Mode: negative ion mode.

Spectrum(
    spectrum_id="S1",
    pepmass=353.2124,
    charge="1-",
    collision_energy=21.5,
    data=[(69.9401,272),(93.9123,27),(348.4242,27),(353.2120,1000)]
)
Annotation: Ion formula probably C23H29O3-. A better scan would help confirm this. Observed at 21.6 min.

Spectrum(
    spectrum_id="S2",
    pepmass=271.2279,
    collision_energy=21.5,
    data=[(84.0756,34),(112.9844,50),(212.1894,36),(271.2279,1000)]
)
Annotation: Ion formula probably C16H31O3-. Observed at 21.6 min.

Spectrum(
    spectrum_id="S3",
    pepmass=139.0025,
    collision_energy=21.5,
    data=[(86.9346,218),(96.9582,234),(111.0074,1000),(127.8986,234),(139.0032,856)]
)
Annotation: Likely formula C6H4O4 ([M-H]-, ion C6H3O4-). Observed at 21.6 min.

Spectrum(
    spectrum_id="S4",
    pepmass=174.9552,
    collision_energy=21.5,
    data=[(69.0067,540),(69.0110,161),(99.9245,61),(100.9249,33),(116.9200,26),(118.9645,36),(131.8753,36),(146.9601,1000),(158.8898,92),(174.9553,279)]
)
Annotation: Reads as inorganic or metal-containing ion. Observed at 21.6 min.

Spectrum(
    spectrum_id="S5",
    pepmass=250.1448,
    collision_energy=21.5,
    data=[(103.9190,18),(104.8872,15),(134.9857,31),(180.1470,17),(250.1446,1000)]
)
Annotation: Reads as inorganic or metal-containing ion. A better scan would help confirm this. Observed at 21.6 min.

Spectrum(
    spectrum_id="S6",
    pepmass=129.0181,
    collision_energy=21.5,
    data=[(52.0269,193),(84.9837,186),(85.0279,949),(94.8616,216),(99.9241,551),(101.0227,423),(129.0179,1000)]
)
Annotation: Reads as inorganic or metal-containing ion. A better scan would help confirm this. The spectrum may be mixed. Observed at 21.6 min.

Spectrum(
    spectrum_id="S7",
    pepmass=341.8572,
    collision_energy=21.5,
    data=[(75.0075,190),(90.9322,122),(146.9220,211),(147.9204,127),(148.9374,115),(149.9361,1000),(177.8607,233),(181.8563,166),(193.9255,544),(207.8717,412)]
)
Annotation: Reads as inorganic or metal-containing ion. Observed at 21.6 min.

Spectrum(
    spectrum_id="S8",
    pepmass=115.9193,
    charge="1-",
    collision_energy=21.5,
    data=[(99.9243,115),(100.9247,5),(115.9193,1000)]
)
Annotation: Reads as inorganic or metal-containing ion. A better scan would help confirm this. Observed at 21.6 min.

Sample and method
Species: Solanum lycopersicum
Acquired on: Thermo Q Exactive Plus Orbitrap
Sample metadata: strain: Moneymaker; material: roots; method: C30 reversed phase, negative mode; treatment: hypoxia (48 h waterlogging); extract: isopropanol/chloroform/methanol lipid extraction
Study: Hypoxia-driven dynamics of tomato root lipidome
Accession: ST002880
